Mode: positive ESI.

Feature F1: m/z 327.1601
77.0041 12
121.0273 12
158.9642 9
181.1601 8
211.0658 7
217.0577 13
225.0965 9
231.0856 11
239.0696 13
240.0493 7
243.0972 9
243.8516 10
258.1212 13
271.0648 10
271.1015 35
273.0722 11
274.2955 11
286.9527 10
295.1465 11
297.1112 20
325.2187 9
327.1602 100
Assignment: The ion is C20H23O4+. A better scan would help confirm this. RT = 9.3 min

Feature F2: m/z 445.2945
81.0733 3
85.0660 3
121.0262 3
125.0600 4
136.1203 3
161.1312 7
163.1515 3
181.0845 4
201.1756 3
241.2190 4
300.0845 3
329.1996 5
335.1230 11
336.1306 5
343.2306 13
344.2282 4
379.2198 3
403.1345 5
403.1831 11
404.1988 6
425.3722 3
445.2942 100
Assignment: Best ion formula, uncertain: C25H42NaO5+. A better scan would help confirm this. RT = 9.3 min

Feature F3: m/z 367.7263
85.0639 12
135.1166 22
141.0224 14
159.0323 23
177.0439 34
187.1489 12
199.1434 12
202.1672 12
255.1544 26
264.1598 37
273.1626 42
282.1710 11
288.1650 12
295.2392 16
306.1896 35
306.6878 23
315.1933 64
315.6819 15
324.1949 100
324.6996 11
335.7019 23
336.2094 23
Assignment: Low-mass fragments fit 135.1166 C10H15+. Formula: undetermined. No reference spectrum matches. RT = 9.5 min

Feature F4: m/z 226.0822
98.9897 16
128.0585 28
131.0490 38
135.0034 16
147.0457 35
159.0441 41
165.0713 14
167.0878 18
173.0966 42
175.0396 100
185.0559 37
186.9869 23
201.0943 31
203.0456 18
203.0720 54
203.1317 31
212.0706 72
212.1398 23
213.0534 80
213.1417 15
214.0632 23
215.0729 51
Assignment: Low-mass fragments fit 131.0490 C9H7O+. Formula: undetermined. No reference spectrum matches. RT = 9.3 min

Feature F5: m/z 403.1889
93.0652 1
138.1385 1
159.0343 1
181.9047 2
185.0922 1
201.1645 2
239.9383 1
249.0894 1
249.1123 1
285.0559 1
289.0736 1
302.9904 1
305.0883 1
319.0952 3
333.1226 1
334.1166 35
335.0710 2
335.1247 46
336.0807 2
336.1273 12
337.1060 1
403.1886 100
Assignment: Best ion formula, uncertain: C24H28NaO4+. This ion alone may not settle the call. RT = 9.4 min

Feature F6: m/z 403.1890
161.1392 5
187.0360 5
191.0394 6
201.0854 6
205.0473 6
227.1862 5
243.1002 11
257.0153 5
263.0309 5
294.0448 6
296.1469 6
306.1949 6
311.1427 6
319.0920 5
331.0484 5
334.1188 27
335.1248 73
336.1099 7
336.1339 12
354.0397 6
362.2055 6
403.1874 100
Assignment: Best ion formula, uncertain: C24H28NaO4+. A better scan would help confirm this. RT = 9.4 min

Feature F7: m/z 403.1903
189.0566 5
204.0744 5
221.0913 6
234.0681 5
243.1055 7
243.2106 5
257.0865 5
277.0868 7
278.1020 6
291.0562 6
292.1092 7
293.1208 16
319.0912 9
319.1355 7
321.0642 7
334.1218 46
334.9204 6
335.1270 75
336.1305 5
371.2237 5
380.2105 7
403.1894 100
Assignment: Best ion formula, uncertain: C24H28NaO4+. A better scan would help confirm this. Confidence 0.71. RT = 9.5 min.
Assigned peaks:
  403.1894 = C24H28NaO4+ precursor
  335.1270 = C19H20NaO4+ (C5H8 lost)
  277.0868 = C18H13O3+

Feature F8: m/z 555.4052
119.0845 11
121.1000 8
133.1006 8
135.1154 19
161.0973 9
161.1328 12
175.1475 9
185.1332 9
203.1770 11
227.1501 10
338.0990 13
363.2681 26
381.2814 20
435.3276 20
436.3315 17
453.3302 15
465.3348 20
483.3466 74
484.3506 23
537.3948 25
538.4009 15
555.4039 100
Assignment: Best ion formula, uncertain: C35H55O5+. A better scan would help confirm this. RT = 9.4 min

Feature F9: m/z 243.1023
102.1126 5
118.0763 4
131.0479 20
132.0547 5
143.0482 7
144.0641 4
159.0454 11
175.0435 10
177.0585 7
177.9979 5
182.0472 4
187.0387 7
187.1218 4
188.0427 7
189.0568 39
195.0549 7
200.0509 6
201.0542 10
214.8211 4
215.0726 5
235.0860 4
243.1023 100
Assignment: The ion is C15H15O3+. RT = 9.5 min

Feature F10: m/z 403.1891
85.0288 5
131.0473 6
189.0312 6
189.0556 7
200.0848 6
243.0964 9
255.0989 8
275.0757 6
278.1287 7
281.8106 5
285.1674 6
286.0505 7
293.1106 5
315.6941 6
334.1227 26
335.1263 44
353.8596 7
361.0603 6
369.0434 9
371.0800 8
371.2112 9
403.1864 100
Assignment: Neutral losses: C5H8 to 335.1263. Low-mass fragments fit 85.0288 C4H5O2+. Formula: undetermined. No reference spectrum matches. RT = 9.4 min

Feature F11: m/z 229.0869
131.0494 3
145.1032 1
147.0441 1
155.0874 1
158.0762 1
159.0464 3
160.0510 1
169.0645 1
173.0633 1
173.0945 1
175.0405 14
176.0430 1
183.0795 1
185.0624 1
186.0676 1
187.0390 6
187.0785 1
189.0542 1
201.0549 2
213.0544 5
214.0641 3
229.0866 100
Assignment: The ion is C14H13O3+. A better scan would help confirm this. RT = 9.3 min

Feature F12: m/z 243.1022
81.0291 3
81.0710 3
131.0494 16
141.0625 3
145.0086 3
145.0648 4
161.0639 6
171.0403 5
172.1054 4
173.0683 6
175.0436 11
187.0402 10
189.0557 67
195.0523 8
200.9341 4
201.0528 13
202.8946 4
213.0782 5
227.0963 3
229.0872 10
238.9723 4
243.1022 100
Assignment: Likely formula C15H14O3 ([M+H]+, ion C15H15O3+). Confidence 0.76. RT = 9.5 min.
Assigned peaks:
  243.1022 = C15H15O3+ precursor
  229.0872 = C14H13O3+ (CH2 lost)
  189.0557 = C11H9O3+ (C4H6 lost)
  187.0402 = C11H7O3+ (C4H8 lost)
  145.0648 = C10H9O+ (C5H6O2 lost)
  131.0494 = C9H7O+
  81.0710 = C6H9+

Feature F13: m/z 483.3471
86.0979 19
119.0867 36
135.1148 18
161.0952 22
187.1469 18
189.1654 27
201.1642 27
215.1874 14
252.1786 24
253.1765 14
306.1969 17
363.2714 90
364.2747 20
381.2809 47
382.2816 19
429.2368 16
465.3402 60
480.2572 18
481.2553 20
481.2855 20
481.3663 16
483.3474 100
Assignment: Formula: undetermined. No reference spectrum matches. RT = 9.4 min

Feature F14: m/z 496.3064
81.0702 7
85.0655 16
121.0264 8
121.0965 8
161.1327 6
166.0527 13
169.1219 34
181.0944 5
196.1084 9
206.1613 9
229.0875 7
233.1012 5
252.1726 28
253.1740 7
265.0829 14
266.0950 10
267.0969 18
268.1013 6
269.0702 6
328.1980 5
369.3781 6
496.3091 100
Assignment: Low-mass fragments fit 161.1327 C12H17+, 81.0702 C6H9+. Formula: undetermined. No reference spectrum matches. RT = 9.2 min

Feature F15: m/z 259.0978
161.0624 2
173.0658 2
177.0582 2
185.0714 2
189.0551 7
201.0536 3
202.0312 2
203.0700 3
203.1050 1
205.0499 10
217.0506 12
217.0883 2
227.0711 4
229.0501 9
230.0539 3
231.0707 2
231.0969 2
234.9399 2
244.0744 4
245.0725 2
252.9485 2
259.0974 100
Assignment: Likely formula C15H14O4 ([M+H]+, ion C15H15O4+). A better scan would help confirm this. Confidence 0.73. RT = 9.2 min.
Assigned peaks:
  259.0974 = C15H15O4+ precursor
  244.0744 = C14H12O4+•
  229.0501 = C13H9O4+ (C2H6 lost)
  227.0711 = C14H11O3+ (CH4O lost)
  217.0506 = C12H9O4+ (C3H6 lost)
  205.0499 = C11H9O4+ (C4H6 lost)
  203.0700 = C12H11O3+ (C3H4O lost)
  189.0551 = C11H9O3+ (C4H6O lost)

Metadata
Organism or sample type: Citrus sinensis
Instrument: maXis 4G
Preparation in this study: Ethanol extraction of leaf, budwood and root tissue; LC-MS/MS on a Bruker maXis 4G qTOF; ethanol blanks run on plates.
Setting: orchard grove
Strain: Parson Brown scion
Material: Roots
Extract: ethanol
Health: Survivor
Disease rating: 2
Genotype: rootstock Sour Orange
Study: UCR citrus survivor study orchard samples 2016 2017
